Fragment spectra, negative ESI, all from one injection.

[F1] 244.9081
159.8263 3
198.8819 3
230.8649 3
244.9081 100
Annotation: Tentative composition C8Cl3N2O-. Retention time: 831 s. CE 40.

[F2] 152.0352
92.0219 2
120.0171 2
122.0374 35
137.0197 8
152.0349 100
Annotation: Ion C7H6NO3-, likely [M-H]- of C7H7NO3; structure open. Retention time: 832 s. CE 40.

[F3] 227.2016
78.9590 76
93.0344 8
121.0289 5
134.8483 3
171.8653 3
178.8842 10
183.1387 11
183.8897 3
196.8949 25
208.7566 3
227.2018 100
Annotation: Tentative composition C14H27O2-. Retention time: 832 s. CE 40.

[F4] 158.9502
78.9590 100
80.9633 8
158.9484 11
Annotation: Reads as inorganic or metal-containing ion. The spectrum may be mixed. Retention time: 834 s. CE 40.

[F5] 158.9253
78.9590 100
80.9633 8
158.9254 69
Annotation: Reads as inorganic or metal-containing ion. Retention time: 834 s. CE 40.

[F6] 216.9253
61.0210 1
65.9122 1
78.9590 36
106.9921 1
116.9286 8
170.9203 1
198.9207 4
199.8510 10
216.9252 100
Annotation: Reads as inorganic or metal-containing ion. Retention time: 837 s. CE 40.

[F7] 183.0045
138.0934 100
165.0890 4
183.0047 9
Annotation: Ion C6H3N2O5-, likely [M-H]- of C6H4N2O5; structure open. Some main peaks are unassigned, so the spectrum may be mixed. The spectrum may be mixed. Retention time: 837 s. CE 40.

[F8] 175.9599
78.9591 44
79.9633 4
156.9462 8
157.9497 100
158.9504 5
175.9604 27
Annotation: Reads as inorganic or metal-containing ion. Retention time: 838 s. CE 40.

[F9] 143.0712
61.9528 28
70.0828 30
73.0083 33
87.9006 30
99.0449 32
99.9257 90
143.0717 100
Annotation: Tentative composition C7H11O3-. The spectrum may be mixed. Retention time: 838 s. CE 40.

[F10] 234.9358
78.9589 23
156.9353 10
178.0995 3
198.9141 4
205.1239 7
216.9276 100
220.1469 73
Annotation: Reads as inorganic or metal-containing ion. The spectrum may be mixed. Retention time: 839 s. CE 40.

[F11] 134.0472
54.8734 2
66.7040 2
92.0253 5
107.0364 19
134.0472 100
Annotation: The ion is C5H4N5-. Retention time: 839 s. CE 40.
Peak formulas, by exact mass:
92.0253 C4H2N3- (CH2N2 lost)
107.0364 C4H3N4- (HCN lost)
134.0472 precursor

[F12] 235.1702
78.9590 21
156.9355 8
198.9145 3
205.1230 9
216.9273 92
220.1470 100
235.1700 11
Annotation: Ion C15H23O2-, likely [M-H]- of C15H24O2; structure open. The spectrum may be mixed. Retention time: 841 s. CE 40.

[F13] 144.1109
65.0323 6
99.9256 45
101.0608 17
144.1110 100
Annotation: Tentative composition C8H15O2-. The selected precursor is its M+1 isotope peak. Retention time: 841 s. CE 40.

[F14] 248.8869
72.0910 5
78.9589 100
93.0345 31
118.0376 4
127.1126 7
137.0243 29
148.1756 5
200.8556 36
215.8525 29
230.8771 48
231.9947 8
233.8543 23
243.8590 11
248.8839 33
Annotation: Reads as inorganic or metal-containing ion. The spectrum may be mixed. Retention time: 842 s. CE 40.

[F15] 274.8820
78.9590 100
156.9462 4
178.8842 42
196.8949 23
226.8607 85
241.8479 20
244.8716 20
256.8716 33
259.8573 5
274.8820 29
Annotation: Reads as inorganic or metal-containing ion. Retention time: 842 s. CE 40.

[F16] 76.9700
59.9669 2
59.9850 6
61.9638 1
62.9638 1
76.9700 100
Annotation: Reads as inorganic or metal-containing ion. Retention time: 843 s. CE 40.

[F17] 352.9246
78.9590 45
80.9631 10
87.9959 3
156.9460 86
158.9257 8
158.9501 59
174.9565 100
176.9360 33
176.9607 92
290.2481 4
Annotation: Reads as inorganic or metal-containing ion. Retention time: 843 s. CE 40.

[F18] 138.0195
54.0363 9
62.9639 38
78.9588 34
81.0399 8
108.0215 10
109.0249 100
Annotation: Ion C6H4NO3-, likely [M-H]- of C6H5NO3; structure open. Some main peaks are unassigned, so the spectrum may be mixed. Retention time: 843 s. CE 40.

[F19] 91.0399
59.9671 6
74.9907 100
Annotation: Ion C3H7O3-, likely [M-H]- of C3H8O3; structure open. Some main peaks are unassigned, so the spectrum may be mixed. The spectrum may be mixed. Retention time: 843 s. CE 40.

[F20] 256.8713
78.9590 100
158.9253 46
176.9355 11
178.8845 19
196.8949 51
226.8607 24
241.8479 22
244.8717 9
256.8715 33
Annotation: Reads as inorganic or metal-containing ion. Retention time: 844 s. CE 40.

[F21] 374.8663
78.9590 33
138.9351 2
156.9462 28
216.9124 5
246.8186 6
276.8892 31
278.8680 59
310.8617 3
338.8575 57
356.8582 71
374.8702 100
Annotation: Reads as inorganic or metal-containing ion. The spectrum may be mixed. Retention time: 844 s. CE 40.

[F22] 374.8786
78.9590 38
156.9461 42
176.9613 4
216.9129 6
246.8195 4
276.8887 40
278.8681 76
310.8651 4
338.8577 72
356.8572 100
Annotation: Reads as inorganic or metal-containing ion. Retention time: 846 s. CE 40.

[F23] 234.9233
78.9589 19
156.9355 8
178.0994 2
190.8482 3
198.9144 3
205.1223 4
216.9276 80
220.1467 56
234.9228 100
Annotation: Reads as inorganic or metal-containing ion. The spectrum may be mixed. Retention time: 847 s. CE 40.

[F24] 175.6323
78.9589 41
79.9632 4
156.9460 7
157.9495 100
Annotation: Reads as inorganic or metal-containing ion. The spectrum may be mixed. Retention time: 847 s. CE 40.

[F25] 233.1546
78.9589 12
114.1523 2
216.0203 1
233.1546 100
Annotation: The ion is C15H21O2-. Retention time: 848 s. CE 40.

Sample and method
Acquired on: Thermo Q Exactive HF-X Orbitrap
Sample: method: data-dependent MS/MS, negative mode; run type: pooled QC; chromatography: HILIC; SeQuant ZIC- pHILIC (150 x 2.1mm,5um); material: Brain
Dataset: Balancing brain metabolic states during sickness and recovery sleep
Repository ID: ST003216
